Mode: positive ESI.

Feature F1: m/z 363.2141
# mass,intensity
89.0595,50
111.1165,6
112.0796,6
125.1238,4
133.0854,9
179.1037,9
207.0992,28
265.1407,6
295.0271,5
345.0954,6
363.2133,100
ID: Best ion formula, uncertain: C19H32NaO5+. It comes off at 310 s.
Peak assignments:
  m/z 111.1165 C8H15+
  m/z 179.1037 C9H16NaO2+ (loss of C10H16O3)
  m/z 207.0992 C10H16NaO3+ (loss of C9H16O2)
  m/z 265.1407 C13H22NaO4+ (loss of C6H10O)
  m/z 363.2133 precursor

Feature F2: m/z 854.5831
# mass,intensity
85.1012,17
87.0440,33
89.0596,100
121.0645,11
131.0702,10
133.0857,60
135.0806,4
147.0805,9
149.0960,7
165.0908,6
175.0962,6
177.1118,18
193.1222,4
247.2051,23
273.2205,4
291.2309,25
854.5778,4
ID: [M+NH4]+ of C43H80O15; a weak lead is CCCCCCCCCc1ccc(OCCOCCOCCOCCOCCOCCOCCOCCOCCOCCOCCOCCOCCOCCO)cc1 or something close to it. It comes off at 318 s.
Peak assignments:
  m/z 85.1012 C6H13+
  m/z 87.0440 C4H7O2+
  m/z 89.0596 C4H9O2+
  m/z 121.0645 C8H9O+
  m/z 131.0702 C6H11O3+
  m/z 133.0857 C6H13O3+
  m/z 135.0806 C9H11O+
  m/z 147.0805 C10H11O+
  m/z 149.0960 C10H13O+
  m/z 165.0908 C10H13O2+
  m/z 175.0962 C8H15O4+
  m/z 177.1118 C8H17O4+
  m/z 247.2051 C17H27O+
  m/z 273.2205 C19H29O+
  m/z 291.2309 C19H31O2+
  m/z 854.5778 precursor
Candidates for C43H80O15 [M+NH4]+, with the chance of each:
  CCCCCCCCCc1ccc(OCCOCCOCCOCCOCCOCCOCCOCCOCCOCCOCCOCCOCCOCCO)cc1, p=0.17
  CCC(C)CCC(CC)c1ccc(OCCOCCOCCOCCOCCOCCOCCOCCOCCOCCOCCOCCOCCOCCO)cc1, p=0.06
  CCCCCCC(C)(C)c1ccc(OCCOCCOCCOCCOCCOCCOCCOCCOCCOCCOCCOCCOCCOCCO)cc1, p=0.04
  none of these, p=0.73

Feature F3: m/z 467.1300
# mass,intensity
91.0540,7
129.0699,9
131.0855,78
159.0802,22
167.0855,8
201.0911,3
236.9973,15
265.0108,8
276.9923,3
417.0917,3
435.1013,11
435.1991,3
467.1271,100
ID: Low-mass fragments fit 131.0855 C10H11+, 129.0699 C10H9+, 91.0540 C7H7+. No formula scored well. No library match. It comes off at 325 s.

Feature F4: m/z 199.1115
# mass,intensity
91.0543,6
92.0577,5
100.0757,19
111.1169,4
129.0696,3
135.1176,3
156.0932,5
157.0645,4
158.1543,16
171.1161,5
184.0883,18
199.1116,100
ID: Composition C14H15O+; not identified further. A better scan would help confirm this. It comes off at 286 s.

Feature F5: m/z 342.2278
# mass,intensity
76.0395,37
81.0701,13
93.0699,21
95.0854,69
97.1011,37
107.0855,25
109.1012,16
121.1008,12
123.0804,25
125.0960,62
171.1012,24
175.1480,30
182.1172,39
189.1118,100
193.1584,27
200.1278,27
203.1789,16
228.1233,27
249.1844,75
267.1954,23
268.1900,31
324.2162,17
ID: A weak lead: FA 16:2;O2 amide of glycine, C18H31NO5, [M+H]+. It comes off at 242 s.
Peak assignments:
  m/z 76.0395 C2H6NO2+
  m/z 81.0701 C6H9+
  m/z 93.0699 C7H9+
  m/z 95.0854 C7H11+
  m/z 97.1011 C7H13+
  m/z 107.0855 C8H11+
  m/z 109.1012 C8H13+
  m/z 121.1008 C9H13+
  m/z 123.0804 C8H11O+
  m/z 125.0960 C8H13O+
  m/z 171.1012 C9H15O3+ (loss of C9H17NO2)
  m/z 175.1480 C13H19+ (loss of C5H13NO5)
  m/z 182.1172 C10H16NO2+ (loss of C8H16O3)
  m/z 189.1118 C9H17O4+ (loss of C9H15NO)
  m/z 193.1584 C13H21O+ (loss of C5H11NO4)
  m/z 200.1278 C10H18NO3+ (loss of C8H14O2)
  m/z 203.1789 C15H23+ (loss of C3H9NO5)
  m/z 228.1233 C11H18NO4+ (loss of C7H14O)
  m/z 249.1844 C16H25O2+ (loss of C2H7NO3)
  m/z 267.1954 C16H27O3+ (loss of C2H5NO2)
  m/z 268.1900 C15H26NO3+ (loss of C3H6O2)
  m/z 324.2162 C18H30NO4+ (loss of H2O)

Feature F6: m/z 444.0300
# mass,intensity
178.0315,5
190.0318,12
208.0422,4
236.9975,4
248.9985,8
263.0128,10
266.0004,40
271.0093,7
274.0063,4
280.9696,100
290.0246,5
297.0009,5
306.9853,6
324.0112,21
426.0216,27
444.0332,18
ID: Ranked ion formulas (unconfirmed): C21H15ClNO6S+ 0.13. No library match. It comes off at 282 s.

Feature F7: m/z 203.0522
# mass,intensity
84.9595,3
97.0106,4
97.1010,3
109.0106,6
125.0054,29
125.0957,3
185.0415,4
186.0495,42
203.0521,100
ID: [M+H]+ of C12H10OS; best candidate, uncertain: Diphenylsulfoxide, [O-][S+](c1ccccc1)c1ccccc1. It comes off at 213 s.
Peak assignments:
  m/z 97.0106 C5H5S+ (loss of C7H6O)
  m/z 109.0106 C6H5S+ (loss of C6H6O)
  m/z 125.0054 C6H5OS+ (loss of C6H6)
  m/z 185.0415 C12H9S+ (loss of H2O)
  m/z 186.0495 C12H10S+•
  m/z 203.0521 precursor
Candidates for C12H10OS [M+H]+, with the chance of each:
  Diphenylsulfoxide, [O-][S+](c1ccccc1)c1ccccc1, p=0.65
  none of these, p=0.35

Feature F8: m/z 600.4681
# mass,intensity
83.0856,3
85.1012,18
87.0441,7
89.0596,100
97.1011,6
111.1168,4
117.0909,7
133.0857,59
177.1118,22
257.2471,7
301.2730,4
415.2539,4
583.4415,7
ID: [M+NH4]+ of C30H62O10; a weak lead is CCCCCCCCCCOCC(C)OCC(C)OCCOCCOCCOCCOCCOCCOCCO or something close to it. Class: Organooxygen compounds. It comes off at 326 s.
Peak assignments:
  m/z 85.1012 C6H13+
  m/z 87.0441 C4H7O2+
  m/z 89.0596 C4H9O2+
  m/z 97.1011 C7H13+
  m/z 117.0909 C6H13O2+
  m/z 133.0857 C6H13O3+
  m/z 177.1118 C8H17O4+
  m/z 257.2471 C16H33O2+
  m/z 301.2730 C18H37O3+
  m/z 583.4415 C30H63O10+ (loss of NH3)
Candidates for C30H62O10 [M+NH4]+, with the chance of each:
  CCCCCCCCCCOCC(C)OCC(C)OCCOCCOCCOCCOCCOCCOCCO, p=0.50
  Polidocanol, CCCCCCCCCCCCOCCOCCOCCOCCOCCOCCOCCOCCOCCO, p=0.03
  none of these, p=0.47

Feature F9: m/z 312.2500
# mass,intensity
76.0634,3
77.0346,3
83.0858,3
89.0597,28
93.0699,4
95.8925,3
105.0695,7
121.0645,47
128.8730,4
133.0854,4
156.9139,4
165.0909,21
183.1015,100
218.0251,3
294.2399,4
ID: Low-mass fragments fit 105.0695 C8H9+, 89.0597 C4H9O2+. Often a marker: 89.0597 (polyethylene glycol unit); isomers are possible. No formula scored well. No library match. It comes off at 316 s.

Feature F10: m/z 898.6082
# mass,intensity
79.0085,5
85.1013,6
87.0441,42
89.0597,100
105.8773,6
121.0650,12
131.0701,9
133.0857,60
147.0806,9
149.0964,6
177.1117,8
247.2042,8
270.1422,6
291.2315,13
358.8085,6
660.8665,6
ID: [M+NH4]+ of C45H84O16; a weak lead is CCCCCCCCCc1ccc(OCCOCCOCCOCCOCCOCCOCCOCCOCCOCCOCCOCCOCCOCCOCCO)cc1 or something close to it. It comes off at 319 s.
Peak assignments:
  m/z 85.1013 C6H13+
  m/z 87.0441 C4H7O2+
  m/z 89.0597 C4H9O2+
  m/z 121.0650 C8H9O+
  m/z 131.0701 C6H11O3+
  m/z 133.0857 C6H13O3+
  m/z 147.0806 C10H11O+
  m/z 149.0964 C10H13O+
  m/z 177.1117 C8H17O4+
  m/z 291.2315 C19H31O2+
Candidates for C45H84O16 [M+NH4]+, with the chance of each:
  CCCCCCCCCc1ccc(OCCOCCOCCOCCOCCOCCOCCOCCOCCOCCOCCOCCOCCOCCOCCO)cc1, p=0.21
  CCC(C)CCC(CC)c1ccc(OCCOCCOCCOCCOCCOCCOCCOCCOCCOCCOCCOCCOCCOCCOCCO)cc1, p=0.04
  none of these, p=0.75

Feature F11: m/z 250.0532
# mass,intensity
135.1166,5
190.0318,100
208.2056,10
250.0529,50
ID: C12H12NO3S+; most likely C12H11NO3S as [M+H]+. No structure assigned. It comes off at 278 s.
Peak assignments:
  m/z 190.0318 C10H8NOS+ (loss of C2H4O2)
  m/z 250.0529 precursor

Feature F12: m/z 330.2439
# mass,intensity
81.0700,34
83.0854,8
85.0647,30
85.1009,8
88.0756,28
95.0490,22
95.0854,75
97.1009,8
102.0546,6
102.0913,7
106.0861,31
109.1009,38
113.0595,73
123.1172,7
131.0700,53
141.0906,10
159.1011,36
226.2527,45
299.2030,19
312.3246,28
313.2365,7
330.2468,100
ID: Low-mass fragments fit 141.0906 C8H13O2+, 123.1172 C9H15+, 113.0595 C6H9O2+, 109.1009 C8H13+, 106.0861 C4H12NO2+, 102.0913 C5H12NO+, 102.0546 C4H8NO2+, 97.1009 C7H13+, 95.0854 C7H11+, 95.0490 C6H7O+, 88.0756 C4H10NO+, 85.1009 C6H13+, 85.0647 C5H9O+, 83.0854 C6H11+, 81.0700 C6H9+. No formula scored well. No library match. It comes off at 315 s.

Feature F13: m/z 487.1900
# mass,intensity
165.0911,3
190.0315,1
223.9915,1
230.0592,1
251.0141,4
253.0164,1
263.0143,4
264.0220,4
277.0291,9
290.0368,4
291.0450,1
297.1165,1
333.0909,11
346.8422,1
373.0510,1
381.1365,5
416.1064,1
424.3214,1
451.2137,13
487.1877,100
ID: Mass differences fit HCl to 451.2137. Low-mass fragments fit 165.0911 C10H13O2+. Ranked ion formulas (unconfirmed): C27H33Cl2N2O2+ 0.10. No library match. It comes off at 307 s.

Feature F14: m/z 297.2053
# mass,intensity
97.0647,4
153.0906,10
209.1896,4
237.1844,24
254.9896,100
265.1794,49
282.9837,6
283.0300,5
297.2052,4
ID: Best ion formula, uncertain: C17H29O4+. A better scan would help confirm this. It comes off at 300 s.

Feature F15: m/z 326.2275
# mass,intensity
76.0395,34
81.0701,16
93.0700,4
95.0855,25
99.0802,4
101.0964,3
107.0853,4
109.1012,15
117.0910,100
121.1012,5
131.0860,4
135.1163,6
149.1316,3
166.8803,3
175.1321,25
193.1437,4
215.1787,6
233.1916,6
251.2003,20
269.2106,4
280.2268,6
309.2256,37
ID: Low-mass fragments fit 117.0910 C6H13O2+, 109.1012 C8H13+, 95.0855 C7H11+, 81.0701 C6H9+, 76.0395 C2H6NO2+. No formula scored well. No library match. It comes off at 164 s.

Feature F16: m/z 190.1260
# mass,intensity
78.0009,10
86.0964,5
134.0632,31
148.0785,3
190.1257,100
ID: C9H20NOS+; most likely C9H19NOS as [M+H]+. No structure assigned. It comes off at 206 s.
Peak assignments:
  m/z 78.0009 CH4NOS+ (loss of C8H16)
  m/z 86.0964 C5H12N+ (loss of C4H8OS)
  m/z 134.0632 C5H12NOS+ (loss of C4H8)
  m/z 148.0785 C6H14NOS+ (loss of C3H6)
  m/z 190.1257 precursor

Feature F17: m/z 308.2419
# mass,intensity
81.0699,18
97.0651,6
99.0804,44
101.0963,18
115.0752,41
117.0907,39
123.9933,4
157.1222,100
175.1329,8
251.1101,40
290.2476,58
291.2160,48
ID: C15H34NO5+; most likely C15H30O5 as [M+NH4]+. No structure assigned. It comes off at 219 s.
Peak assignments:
  m/z 81.0699 C6H9+
  m/z 97.0651 C6H9O+
  m/z 99.0804 C6H11O+
  m/z 101.0963 C6H13O+
  m/z 115.0752 C6H11O2+ (loss of C9H23NO3)
  m/z 117.0907 C6H13O2+ (loss of C9H21NO3)
  m/z 157.1222 C9H17O2+ (loss of C6H17NO3)
  m/z 175.1329 C9H19O3+ (loss of C6H15NO2)
  m/z 291.2160 C15H31O5+ (loss of NH3)

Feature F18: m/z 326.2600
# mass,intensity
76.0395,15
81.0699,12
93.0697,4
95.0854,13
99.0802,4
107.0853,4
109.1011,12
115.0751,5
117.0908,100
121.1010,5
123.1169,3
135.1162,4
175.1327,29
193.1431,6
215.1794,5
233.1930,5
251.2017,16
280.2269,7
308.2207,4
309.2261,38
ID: Low-mass fragments fit 117.0908 C6H13O2+, 115.0751 C6H11O2+, 109.1011 C8H13+, 95.0854 C7H11+, 81.0699 C6H9+, 76.0395 C2H6NO2+. No formula scored well. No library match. It comes off at 169 s.

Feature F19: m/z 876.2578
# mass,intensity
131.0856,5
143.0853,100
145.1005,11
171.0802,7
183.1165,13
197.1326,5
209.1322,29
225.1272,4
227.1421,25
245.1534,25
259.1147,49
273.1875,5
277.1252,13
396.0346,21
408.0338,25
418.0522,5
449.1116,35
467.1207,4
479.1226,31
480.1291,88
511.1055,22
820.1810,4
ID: Low-mass fragments fit 145.1005 C11H13+, 143.0853 C11H11+. No formula scored well. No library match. It comes off at 319 s.

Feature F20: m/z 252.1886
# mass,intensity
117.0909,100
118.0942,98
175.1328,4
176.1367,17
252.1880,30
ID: Best ion formula, uncertain: C12H27O5+. The selected precursor is its M+1 isotope peak. It comes off at 141 s.

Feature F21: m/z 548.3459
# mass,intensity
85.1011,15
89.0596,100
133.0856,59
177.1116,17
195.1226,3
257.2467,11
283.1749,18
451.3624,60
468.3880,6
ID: [M+NH4]+ of C24H50O10S; a weak lead is CCCCCCCCCCCCOCCOCCOCCOCCOCCOCCOS(=O)(=O)O or something close to it. Class: Organic sulfuric acids and derivatives. It comes off at 312 s.
Peak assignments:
  m/z 85.1011 C6H13+
  m/z 89.0596 C4H9O2+
  m/z 133.0856 C6H13O3+
  m/z 177.1116 C8H17O4+
  m/z 257.2467 C16H33O2+
  m/z 283.1749 C12H27O7+
  m/z 451.3624 C24H51O7+ (loss of H3NO3S)
Candidates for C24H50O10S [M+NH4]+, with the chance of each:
  CCCCCCCCCCCCOCCOCCOCCOCCOCCOCCOS(=O)(=O)O, p=0.70
  none of these, p=0.30

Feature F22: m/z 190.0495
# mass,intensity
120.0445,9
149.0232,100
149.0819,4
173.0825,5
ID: Best ion formula, uncertain: C10H8NO3+. It comes off at 322 s.
Peak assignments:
  m/z 120.0445 C7H6NO+ (loss of C3H2O2)
  m/z 149.0232 C8H5O3+ (loss of C2H3N)

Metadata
Source: Pseudomonas
Mass spectrometer: Q Exactive
Run details: fraction: 21
Data set: Fractions Pseudomonas
Repository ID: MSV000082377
